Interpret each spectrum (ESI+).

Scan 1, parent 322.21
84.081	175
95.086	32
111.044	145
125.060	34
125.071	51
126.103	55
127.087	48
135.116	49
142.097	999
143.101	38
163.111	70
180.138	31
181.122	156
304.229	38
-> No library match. No confident formula. By mass alone: 142.097 C6H12N3O+, 125.071 C6H9N2O+, 111.044 C6H7O2+, 84.081 C5H10N+. Often a marker: 84.081 (lysine or pipecolate immonium); isomers are possible. Eluted at 3.3 min.

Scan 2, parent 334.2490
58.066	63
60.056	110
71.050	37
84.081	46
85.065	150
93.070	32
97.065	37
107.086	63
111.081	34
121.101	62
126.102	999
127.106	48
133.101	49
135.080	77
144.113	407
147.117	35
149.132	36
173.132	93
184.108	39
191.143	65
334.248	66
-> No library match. No confident formula. By mass alone: 173.132 C13H17+, 144.113 C6H14N3O+, 121.101 C9H13+, 107.086 C8H11+, 85.065 C5H9O+, 58.066 C3H8N+. Eluted at 3.3 min.

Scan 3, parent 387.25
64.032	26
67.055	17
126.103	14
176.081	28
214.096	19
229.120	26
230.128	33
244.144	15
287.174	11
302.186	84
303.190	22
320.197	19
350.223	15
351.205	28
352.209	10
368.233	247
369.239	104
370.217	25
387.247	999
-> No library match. No confident formula. By mass alone: 67.055 C5H7+. Eluted at 3.3 min.

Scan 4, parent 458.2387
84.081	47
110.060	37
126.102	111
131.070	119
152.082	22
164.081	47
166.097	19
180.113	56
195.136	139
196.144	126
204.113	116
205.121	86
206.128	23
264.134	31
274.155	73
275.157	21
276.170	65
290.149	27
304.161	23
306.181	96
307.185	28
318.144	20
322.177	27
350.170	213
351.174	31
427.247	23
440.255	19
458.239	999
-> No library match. No confident formula. By mass alone: 152.082 C7H10N3O+, 131.070 C6H11O3+, 110.060 C6H8NO+, 84.081 C5H10N+. Often a marker: 84.081 (lysine or pipecolate immonium); isomers are possible. Eluted at 3.3 min.

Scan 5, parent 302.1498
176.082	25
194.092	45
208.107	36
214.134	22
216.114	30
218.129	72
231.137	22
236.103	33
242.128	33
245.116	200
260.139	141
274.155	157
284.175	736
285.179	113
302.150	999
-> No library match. No confident formula. Eluted at 3.4 min.

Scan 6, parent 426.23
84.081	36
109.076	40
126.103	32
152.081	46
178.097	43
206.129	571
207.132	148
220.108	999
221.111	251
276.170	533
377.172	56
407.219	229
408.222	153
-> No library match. No confident formula. Eluted at 3.4 min.

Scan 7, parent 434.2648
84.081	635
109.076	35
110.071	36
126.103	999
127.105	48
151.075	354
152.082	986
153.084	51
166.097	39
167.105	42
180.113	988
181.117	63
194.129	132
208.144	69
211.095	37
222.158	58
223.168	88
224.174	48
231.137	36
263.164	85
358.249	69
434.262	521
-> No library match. No confident formula. By mass alone: 152.082 C7H10N3O+, 84.081 C5H10N+. Often a marker: 84.081 (lysine or pipecolate immonium); isomers are possible. Eluted at 3.4 min.

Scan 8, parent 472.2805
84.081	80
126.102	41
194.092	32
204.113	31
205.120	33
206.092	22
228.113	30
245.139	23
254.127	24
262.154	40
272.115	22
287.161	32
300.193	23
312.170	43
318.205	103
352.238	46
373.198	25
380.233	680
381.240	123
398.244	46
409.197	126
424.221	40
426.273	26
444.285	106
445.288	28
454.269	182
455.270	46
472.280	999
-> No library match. No confident formula. By mass alone: 84.081 C5H10N+. Eluted at 3.5 min.

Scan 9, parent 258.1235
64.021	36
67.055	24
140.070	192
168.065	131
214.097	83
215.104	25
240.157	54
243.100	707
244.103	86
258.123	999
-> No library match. No confident formula. Eluted at 3.5 min.

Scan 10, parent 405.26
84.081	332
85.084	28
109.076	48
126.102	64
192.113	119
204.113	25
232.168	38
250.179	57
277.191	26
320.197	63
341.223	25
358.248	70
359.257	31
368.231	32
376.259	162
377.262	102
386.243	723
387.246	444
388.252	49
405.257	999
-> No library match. No confident formula. By mass alone: 109.076 C6H9N2+, 84.081 C5H10N+. Often a marker: 84.081 (lysine or pipecolate immonium); isomers are possible. Eluted at 3.5 min.

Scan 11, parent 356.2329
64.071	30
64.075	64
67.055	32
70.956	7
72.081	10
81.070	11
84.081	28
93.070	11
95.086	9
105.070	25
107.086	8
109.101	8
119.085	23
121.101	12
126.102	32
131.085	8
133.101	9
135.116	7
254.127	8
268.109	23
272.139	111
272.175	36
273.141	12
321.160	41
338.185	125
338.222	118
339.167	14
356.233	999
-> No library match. No confident formula. By mass alone: 133.101 C10H13+, 121.101 C9H13+, 119.085 C9H11+, 109.101 C8H13+, 107.086 C8H11+, 105.070 C8H9+, 95.086 C7H11+, 93.070 C7H9+, 84.081 C5H10N+, 81.070 C6H9+, 72.081 C4H10N+, 67.055 C5H7+. Often a marker: 84.081 (lysine or pipecolate immonium); isomers are possible. Eluted at 3.6 min.

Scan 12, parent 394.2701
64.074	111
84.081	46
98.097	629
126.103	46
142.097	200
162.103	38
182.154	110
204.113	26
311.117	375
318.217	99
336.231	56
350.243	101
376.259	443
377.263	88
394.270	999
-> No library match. No confident formula. By mass alone: 162.103 C9H12N3+, 142.097 C6H12N3O+, 98.097 C6H12N+, 84.081 C5H10N+. Eluted at 3.6 min.

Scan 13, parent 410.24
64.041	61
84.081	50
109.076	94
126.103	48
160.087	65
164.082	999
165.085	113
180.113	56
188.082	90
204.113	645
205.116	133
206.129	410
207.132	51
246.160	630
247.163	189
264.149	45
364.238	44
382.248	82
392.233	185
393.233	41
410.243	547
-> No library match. No confident formula. By mass alone: 160.087 C9H10N3+, 109.076 C6H9N2+. Eluted at 3.7 min.

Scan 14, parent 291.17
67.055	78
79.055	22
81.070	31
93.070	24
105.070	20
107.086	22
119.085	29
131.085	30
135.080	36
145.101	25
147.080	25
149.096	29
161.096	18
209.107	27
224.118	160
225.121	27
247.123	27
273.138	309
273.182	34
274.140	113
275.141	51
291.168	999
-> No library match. No confident formula. By mass alone: 145.101 C11H13+, 135.080 C9H11O+, 131.085 C10H11+, 119.085 C9H11+, 107.086 C8H11+, 105.070 C8H9+, 93.070 C7H9+, 81.070 C6H9+, 79.055 C6H7+, 67.055 C5H7+. Eluted at 3.8 min.

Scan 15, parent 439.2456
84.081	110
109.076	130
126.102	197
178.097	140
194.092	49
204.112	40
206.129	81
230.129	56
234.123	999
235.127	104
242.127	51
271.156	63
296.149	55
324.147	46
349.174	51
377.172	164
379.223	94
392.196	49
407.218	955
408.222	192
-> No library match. No confident formula. By mass alone: 109.076 C6H9N2+, 84.081 C5H10N+. Eluted at 3.8 min.

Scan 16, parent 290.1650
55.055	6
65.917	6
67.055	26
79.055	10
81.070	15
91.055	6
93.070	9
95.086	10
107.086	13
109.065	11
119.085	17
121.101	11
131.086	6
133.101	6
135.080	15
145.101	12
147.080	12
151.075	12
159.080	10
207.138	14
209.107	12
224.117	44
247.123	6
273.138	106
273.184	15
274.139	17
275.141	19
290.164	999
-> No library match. No confident formula. By mass alone: 145.101 C11H13+, 133.101 C10H13+, 131.086 C10H11+, 121.101 C9H13+, 119.085 C9H11+, 109.065 C7H9O+, 95.086 C7H11+, 93.070 C7H9+, 91.055 C7H7+, 81.070 C6H9+, 79.055 C6H7+, 67.055 C5H7+, 55.055 C4H7+. Eluted at 3.8 min.

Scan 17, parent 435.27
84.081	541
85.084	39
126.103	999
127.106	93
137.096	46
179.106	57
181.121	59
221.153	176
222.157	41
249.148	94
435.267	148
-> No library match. No confident formula. By mass alone: 84.081 C5H10N+. Often a marker: 84.081 (lysine or pipecolate immonium); isomers are possible. Eluted at 3.8 min.

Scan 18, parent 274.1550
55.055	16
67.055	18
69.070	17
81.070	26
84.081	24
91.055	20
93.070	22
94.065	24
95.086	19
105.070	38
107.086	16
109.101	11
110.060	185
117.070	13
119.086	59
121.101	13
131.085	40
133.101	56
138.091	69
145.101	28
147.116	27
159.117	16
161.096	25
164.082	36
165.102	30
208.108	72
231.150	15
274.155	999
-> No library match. No confident formula. By mass alone: 159.117 C12H15+, 147.116 C11H15+, 145.101 C11H13+, 138.091 C8H12NO+, 133.101 C10H13+, 131.085 C10H11+, 121.101 C9H13+, 119.086 C9H11+, 117.070 C9H9+, 110.060 C6H8NO+, 109.101 C8H13+, 107.086 C8H11+, 105.070 C8H9+, 95.086 C7H11+, 94.065 C6H8N+, 93.070 C7H9+, 91.055 C7H7+, 84.081 C5H10N+, 81.070 C6H9+, 69.070 C5H9+, 67.055 C5H7+, 55.055 C4H7+. Eluted at 3.8 min.

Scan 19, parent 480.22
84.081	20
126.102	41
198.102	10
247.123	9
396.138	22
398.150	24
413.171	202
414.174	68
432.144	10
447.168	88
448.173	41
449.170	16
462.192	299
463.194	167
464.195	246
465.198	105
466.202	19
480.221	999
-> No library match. No confident formula. By mass alone: 84.081 C5H10N+. Eluted at 3.8 min.

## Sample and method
Source: Euphorbiaceae
Mass spectrometer: Q-Exactive Plus
Preparation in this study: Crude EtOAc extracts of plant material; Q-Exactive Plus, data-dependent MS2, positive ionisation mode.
Extract: ethyl acetate
Material: plant crude extract
Method: Q-Exactive Plus, ddMS2, positive mode
Setting: New Caledonia
Data set: New Caledonian Euphorbiaceae part1
Tags: euphorbiaceae, new-caledonia
MassIVE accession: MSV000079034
